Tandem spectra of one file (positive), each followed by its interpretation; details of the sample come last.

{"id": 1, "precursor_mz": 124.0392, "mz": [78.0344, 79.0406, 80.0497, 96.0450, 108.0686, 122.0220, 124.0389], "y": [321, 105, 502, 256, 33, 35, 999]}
Likely nicotinic acid, O=C(O)c1cccnc1 (C6H5NO2, [M+H]+). Likely class: Pyridines and derivatives. Confidence 0.89. Elutes at 19 s.
Peaks:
  78.0344 C5H4N+
  80.0497 C5H6N+
  96.0450 C5H6NO+
  124.0389 C6H6NO2+ (precursor)
Chance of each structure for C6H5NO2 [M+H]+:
  nicotinic acid, O=C(O)c1cccnc1: 0.89
  none of these: 0.11

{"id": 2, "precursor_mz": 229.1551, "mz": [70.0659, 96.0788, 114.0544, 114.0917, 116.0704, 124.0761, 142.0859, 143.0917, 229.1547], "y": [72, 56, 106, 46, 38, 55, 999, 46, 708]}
Tentatively Tmap, CC(C(=O)N1CCCC1C(=O)[O-])[N+](C)(C)C (C11H21N2O3, [M]+). Confidence 0.68. Elutes at 20 s.
Peaks:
  70.0659 C4H8N+
  114.0544 C5H8NO2+
  114.0917 C6H12NO+
  124.0761 C7H10NO+
  142.0859 C7H12NO2+
  229.1547 C11H21N2O3+ (precursor)
Chance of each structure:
  Tmap, CC(C(=O)N1CCCC1C(=O)[O-])[N+](C)(C)C as [M]+: 0.68
  C[N+](C)(C)CCC(=O)N1CCCC1C(=O)O as [M]+ (in silico): 0.03
  none of these: 0.29

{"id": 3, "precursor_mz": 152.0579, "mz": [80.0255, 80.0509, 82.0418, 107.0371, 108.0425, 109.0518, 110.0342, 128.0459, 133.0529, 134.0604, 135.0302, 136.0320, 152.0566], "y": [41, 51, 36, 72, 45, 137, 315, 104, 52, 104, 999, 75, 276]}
Precursor loses NH3 to 135.0302, HNCO to 109.0518. Small ions: 135.0302 C5H3N4O+. Elutes at 22 s.

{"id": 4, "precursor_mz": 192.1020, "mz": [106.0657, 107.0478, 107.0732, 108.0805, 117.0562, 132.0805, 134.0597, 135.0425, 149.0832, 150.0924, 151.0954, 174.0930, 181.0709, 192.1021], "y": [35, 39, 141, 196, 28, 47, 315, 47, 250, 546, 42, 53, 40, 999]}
Composition C11H14NO2+; not identified further. Likely class: Pyridines and derivatives. Confidence 1.00. Elutes at 165 s.
Peaks:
  106.0657 C7H8N+
  107.0732 C7H9N+•
  108.0805 C7H10N+
  132.0805 C9H10N+
  134.0597 C8H8NO+
  149.0832 C9H11NO+•
  192.1021 C11H14NO2+ (precursor)

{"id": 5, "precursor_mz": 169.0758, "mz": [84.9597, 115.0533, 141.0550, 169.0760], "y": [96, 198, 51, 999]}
Tentatively Norharman, c1ccc2c(c1)[nH]c1cnccc12 (C11H8N2, [M+H]+). Likely class: Indoles and derivatives. A better scan would help confirm this. Confidence 0.53. Elutes at 181 s.
Peaks:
  115.0533 C9H7+
  169.0760 C11H9N2+ (precursor)
Chance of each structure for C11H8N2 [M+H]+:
  Norharman, c1ccc2c(c1)[nH]c1cnccc12: 0.53
  5-Carboline, c1ccc2c(c1)[nH]c1ccncc12: 0.04
  none of these: 0.43

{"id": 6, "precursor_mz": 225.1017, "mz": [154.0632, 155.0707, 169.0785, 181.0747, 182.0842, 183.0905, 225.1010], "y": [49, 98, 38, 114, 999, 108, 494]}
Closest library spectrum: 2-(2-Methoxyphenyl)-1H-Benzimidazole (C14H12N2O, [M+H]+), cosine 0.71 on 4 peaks; too weak to name it. Small ions: 155.0707 C8H11O3+. Elutes at 196 s.

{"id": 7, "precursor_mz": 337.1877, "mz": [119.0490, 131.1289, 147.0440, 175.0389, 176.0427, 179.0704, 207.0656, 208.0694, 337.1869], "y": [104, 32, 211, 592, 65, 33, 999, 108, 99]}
Tentatively Sinapoylagmatine, COc1cc(C=CC(=O)NCCCCN=C(N)N)cc(OC)c1O (C16H24N4O4, [M+H]+). Likely class: Cinnamic acids and derivatives. Confidence 0.55. Elutes at 199 s.
Peaks:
  119.0490 C8H7O+
  147.0440 C9H7O2+
  175.0389 C10H7O3+
  207.0656 C11H11O4+
  337.1869 C16H25N4O4+ (precursor)
Chance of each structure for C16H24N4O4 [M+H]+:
  Sinapoylagmatine, COc1cc(C=CC(=O)NCCCCN=C(N)N)cc(OC)c1O: 0.55
  none of these: 0.45

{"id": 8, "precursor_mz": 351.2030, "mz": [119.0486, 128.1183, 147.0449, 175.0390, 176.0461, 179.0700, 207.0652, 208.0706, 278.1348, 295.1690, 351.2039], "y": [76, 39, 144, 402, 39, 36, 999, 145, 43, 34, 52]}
C17H27N4O4+; most likely C17H26N4O4 as [M+H]+. No structure assigned. Likely class: Cinnamic acids and derivatives. Confidence 0.84. Elutes at 207 s.
Peaks:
  119.0486 C8H7O+
  147.0449 C9H7O2+
  175.0390 C10H7O3+
  207.0652 C11H11O4+
  351.2039 C17H27N4O4+ (precursor)
Chance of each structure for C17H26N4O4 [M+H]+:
  CNC(=N)NCCCCNC(=O)C=Cc1cc(OC)c(O)c(OC)c1 (in silico): 0.11
  none of these: 0.89

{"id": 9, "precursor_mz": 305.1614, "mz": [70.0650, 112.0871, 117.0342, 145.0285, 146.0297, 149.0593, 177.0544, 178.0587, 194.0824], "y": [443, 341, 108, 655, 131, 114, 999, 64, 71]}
C15H21N4O3+; most likely C15H20N4O3 as [M+H]+. No structure assigned. Likely class: Cinnamic acids and derivatives. Confidence 0.80. Elutes at 212 s.
Peaks:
  70.0650 C4H8N+
  112.0871 C5H10N3+
  117.0342 C8H5O+
  145.0285 C9H5O2+
  149.0593 C9H9O2+
  177.0544 C10H9O3+
Chance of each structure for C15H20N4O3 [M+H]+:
  COc1cc(C=CC(=O)NC2CCCN2C(=N)N)ccc1O (in silico): 0.17
  COc1ccc(C=CC(=O)NC2CCCN2C(=N)N)cc1O: 0.06
  none of these: 0.77

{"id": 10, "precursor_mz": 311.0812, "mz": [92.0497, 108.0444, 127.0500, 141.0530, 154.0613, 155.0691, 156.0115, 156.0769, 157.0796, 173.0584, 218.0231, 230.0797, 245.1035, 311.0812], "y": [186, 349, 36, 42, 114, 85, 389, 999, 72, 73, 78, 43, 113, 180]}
Likely Sulfadimethoxine, COc1cc(NS(=O)(=O)c2ccc(N)cc2)nc(OC)n1 (C12H14N4O4S, [M+H]+). Likely class: Benzene and substituted derivatives. Confidence 0.79. Elutes at 263 s.
Peaks:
  92.0497 C6H6N+ from *c1ccc(N)cc1
  108.0444 C6H6NO+
  154.0613 C6H8N3O2+ from *Nc1cc(OC)nc(OC)n1
  156.0115 C6H6NO2S+ from *S(=O)(=O)c1ccc(N)cc1
  156.0769 C6H10N3O2+ from *Nc1cc(OC)nc(OC)n1
  218.0231 C6H8N3O4S+ from *S(=O)(=O)Nc1cc(OC)nc(OC)n1
  245.1035 C12H13N4O2+
  311.0812 C12H15N4O4S+ (precursor)
Chance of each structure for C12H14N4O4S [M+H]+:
  Sulfadimethoxine, COc1cc(NS(=O)(=O)c2ccc(N)cc2)nc(OC)n1: 0.79
  sulphamoprine, COc1cc(OC)nc(NS(=O)(=O)c2ccc(N)cc2)n1: 0.09
  Sulfadoxine, COc1ncnc(NS(=O)(=O)c2ccc(N)cc2)c1OC: 0.05
  none of these: 0.07

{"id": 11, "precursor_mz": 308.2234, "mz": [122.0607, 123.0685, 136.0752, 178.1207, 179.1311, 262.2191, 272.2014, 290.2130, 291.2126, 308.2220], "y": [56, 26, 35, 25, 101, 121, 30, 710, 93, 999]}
Tentative composition C18H30NO3+. A better scan would help confirm this. Elutes at 283 s.

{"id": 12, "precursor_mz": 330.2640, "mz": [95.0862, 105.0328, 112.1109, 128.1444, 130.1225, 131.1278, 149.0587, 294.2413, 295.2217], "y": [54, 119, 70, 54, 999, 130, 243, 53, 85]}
Tentative composition C18H36NO4+. The call may need more than this one scan. Confidence 0.66. Elutes at 292 s.
Peaks:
  95.0862 C7H11+
  105.0328 C7H5O+

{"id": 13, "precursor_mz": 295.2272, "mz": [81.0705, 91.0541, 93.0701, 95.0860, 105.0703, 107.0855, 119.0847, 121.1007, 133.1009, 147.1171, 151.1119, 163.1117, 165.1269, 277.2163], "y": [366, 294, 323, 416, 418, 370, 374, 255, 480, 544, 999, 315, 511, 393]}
Tentatively the lipid FA 18:3;O (C18H30O3, [M+H]+). Confidence 0.70. Elutes at 312 s.
Peaks:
  81.0705 C6H9+
  91.0541 C7H7+
  93.0701 C7H9+
  95.0860 C7H11+
  105.0703 C8H9+
  107.0855 C8H11+
  119.0847 C9H11+
  121.1007 C9H13+
  133.1009 C10H13+
  147.1171 C11H15+
  151.1119 C10H15O+
  163.1117 C11H15O+
  165.1269 C11H17O+
  277.2163 C18H29O2+

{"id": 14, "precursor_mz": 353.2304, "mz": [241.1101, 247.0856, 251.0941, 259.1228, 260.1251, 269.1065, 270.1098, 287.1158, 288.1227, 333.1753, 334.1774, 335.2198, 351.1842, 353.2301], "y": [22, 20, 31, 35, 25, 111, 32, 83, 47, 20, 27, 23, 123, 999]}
Tentative composition C18H34NaO5+. A better scan would help confirm this. Elutes at 312 s.

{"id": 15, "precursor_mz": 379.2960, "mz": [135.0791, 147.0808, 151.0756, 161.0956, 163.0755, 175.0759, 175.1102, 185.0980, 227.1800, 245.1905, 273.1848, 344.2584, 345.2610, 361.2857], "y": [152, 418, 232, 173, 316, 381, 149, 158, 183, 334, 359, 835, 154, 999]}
Tentative composition C22H39N2O3+. Confidence 0.54. Elutes at 322 s.
Peaks:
  147.0808 C10H11O+
  151.0756 C9H11O2+
  161.0956 C11H13O+
  163.0755 C10H11O2+
  175.0759 C11H11O2+
  245.1905 C17H25O+
  344.2584 C22H34NO2+
  361.2857 C22H37N2O2+

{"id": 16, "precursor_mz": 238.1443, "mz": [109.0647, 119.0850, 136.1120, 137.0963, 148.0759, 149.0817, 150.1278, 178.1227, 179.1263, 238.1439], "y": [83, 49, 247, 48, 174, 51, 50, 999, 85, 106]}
C13H20NO3+; most likely C13H19NO3 as [M+H]+. No structure assigned. Confidence 0.86. Elutes at 325 s.
Peaks:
  109.0647 C7H9O+
  119.0850 C9H11+
  136.1120 C9H14N+
  137.0963 C9H13O+
  148.0759 C9H10NO+
  150.1278 C10H16N+
  178.1227 C11H16NO+
  238.1439 C13H20NO3+ (precursor)

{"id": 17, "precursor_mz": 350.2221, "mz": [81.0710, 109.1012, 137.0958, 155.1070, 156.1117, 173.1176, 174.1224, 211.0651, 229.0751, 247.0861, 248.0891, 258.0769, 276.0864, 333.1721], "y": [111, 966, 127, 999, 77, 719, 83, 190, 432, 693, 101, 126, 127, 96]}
Small ions: 173.1176 C9H17O3+, 155.1070 C9H15O2+, 137.0958 C9H13O+, 109.1012 C8H13+. Elutes at 334 s.

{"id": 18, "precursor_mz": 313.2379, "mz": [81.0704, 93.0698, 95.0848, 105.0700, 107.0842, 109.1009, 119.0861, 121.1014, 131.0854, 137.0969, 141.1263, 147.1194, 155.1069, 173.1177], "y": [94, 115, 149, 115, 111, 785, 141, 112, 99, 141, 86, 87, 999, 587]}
Tentatively the lipid FA 18:2;O2 (C18H32O4, [M+H]+). Confidence 0.58. Elutes at 334 s.
Peaks:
  81.0704 C6H9+
  93.0698 C7H9+
  95.0848 C7H11+
  105.0700 C8H9+
  109.1009 C8H13+
  119.0861 C9H11+
  121.1014 C9H13+
  131.0854 C10H11+
  137.0969 C9H13O+
  155.1069 C9H15O2+
  173.1177 C9H17O3+

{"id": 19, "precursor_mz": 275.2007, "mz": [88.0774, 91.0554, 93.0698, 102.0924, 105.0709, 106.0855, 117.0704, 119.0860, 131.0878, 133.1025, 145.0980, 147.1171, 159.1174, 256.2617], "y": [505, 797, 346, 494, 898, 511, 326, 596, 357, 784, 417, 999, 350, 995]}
Composition C18H27O2+; not identified further. Elutes at 348 s.

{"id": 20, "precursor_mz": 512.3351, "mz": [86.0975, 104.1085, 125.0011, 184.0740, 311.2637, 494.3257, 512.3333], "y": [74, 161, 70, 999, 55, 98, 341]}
Tentatively the lipid LPC 16:0;O (C24H50NO8P, [M+H]+). Confidence 0.99. Elutes at 353 s.
Peaks:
  86.0975 C5H12N+
  184.0740 C5H15NO4P+
  494.3257 C24H49NO7P+
  512.3333 C24H51NO8P+ (precursor)

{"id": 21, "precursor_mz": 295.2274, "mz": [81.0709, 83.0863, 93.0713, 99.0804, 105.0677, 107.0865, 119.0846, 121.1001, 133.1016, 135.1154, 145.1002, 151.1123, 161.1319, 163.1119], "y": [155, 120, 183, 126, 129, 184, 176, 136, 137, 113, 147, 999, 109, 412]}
C18H31O3+; most likely C18H30O3 as [M+H]+. No structure assigned. Confidence 0.77. Elutes at 366 s.
Peaks:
  83.0863 C6H11+
  99.0804 C6H11O+
  107.0865 C8H11+
  119.0846 C9H11+
  133.1016 C10H13+
  151.1123 C10H15O+
  161.1319 C12H17+
  163.1119 C11H15O+

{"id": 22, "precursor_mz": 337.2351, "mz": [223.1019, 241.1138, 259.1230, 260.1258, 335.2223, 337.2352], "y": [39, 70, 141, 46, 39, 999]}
Tentative composition C18H34NaO4+. A better scan would help confirm this. Elutes at 379 s.

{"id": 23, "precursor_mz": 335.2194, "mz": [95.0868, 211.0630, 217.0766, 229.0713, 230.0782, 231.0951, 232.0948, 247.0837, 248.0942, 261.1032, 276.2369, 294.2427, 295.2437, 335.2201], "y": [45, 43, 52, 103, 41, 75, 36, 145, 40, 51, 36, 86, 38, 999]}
Composition C18H32NaO4+; not identified further. A better scan would help confirm this. Elutes at 382 s.

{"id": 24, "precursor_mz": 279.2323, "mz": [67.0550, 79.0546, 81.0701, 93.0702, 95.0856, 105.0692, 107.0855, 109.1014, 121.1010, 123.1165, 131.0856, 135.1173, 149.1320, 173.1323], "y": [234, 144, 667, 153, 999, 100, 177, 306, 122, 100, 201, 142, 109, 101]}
Likely the lipid FA 18:3 (C18H30O2, [M+H]+). Confidence 0.82. Elutes at 425 s.
Peaks:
  67.0550 C5H7+
  79.0546 C6H7+
  81.0701 C6H9+
  93.0702 C7H9+
  95.0856 C7H11+
  105.0692 C8H9+
  107.0855 C8H11+
  109.1014 C8H13+
  121.1010 C9H13+
  123.1165 C9H15+
  131.0856 C10H11+
  135.1173 C10H15+
  149.1320 C11H17+

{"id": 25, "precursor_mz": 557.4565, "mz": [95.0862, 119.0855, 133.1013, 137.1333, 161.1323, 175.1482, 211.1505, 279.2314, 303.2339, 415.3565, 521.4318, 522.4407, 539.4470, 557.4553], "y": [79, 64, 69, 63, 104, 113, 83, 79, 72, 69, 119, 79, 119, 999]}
Tentative composition C36H61O4+. Confidence 0.81. Elutes at 426 s.
Peaks:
  95.0862 C7H11+
  119.0855 C9H11+
  133.1013 C10H13+
  137.1333 C10H17+
  161.1323 C12H17+
  175.1482 C13H19+
  279.2314 C18H31O2+
  415.3565 C28H47O2+
  539.4470 C36H59O3+
  557.4553 C36H61O4+ (precursor)

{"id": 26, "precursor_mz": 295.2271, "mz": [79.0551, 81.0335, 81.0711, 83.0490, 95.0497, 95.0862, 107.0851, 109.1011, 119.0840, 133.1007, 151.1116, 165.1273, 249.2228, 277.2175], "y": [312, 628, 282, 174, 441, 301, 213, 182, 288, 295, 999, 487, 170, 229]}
Tentatively the lipid FA 18:3;O (C18H30O3, [M+H]+). Confidence 0.70. Elutes at 439 s.
Peaks:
  79.0551 C6H7+
  81.0335 C5H5O+
  83.0490 C5H7O+
  95.0497 C6H7O+
  95.0862 C7H11+
  107.0851 C8H11+
  109.1011 C8H13+
  133.1007 C10H13+
  151.1116 C10H15O+
  165.1273 C11H17O+

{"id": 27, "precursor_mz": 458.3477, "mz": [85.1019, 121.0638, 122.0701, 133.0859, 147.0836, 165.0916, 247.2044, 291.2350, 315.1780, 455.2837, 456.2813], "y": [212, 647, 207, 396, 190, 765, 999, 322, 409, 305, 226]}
Composition C25H48NO6+; not identified further. A better scan would help confirm this. Elutes at 462 s.

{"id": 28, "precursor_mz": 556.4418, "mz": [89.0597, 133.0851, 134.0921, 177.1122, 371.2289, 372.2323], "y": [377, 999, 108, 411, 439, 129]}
[M+NH4]+ of C28H58O9; probably Octaethylene glycol monododecyl ether, CCCCCCCCCCCCOCCOCCOCCOCCOCCOCCOCCOCCO or a near isomer. Likely class: Organooxygen compounds. Confidence 0.75. Elutes at 465 s.
Peaks:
  89.0597 C4H9O2+
  133.0851 C6H13O3+
  177.1122 C8H17O4+
Chance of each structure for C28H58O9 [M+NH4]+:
  Octaethylene glycol monododecyl ether, CCCCCCCCCCCCOCCOCCOCCOCCOCCOCCOCCOCCO: 0.75
  none of these: 0.25

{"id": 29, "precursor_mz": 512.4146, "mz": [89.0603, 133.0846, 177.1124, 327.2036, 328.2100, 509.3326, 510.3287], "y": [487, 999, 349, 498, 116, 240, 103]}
Tentative composition C26H58NO8+. A better scan would help confirm this. Elutes at 466 s.

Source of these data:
Source given for the study: food metagenome
MS platform: maXis
Sample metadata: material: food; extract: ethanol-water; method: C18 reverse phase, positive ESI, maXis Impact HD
Title: GFOP - Food - Plate1-26;28
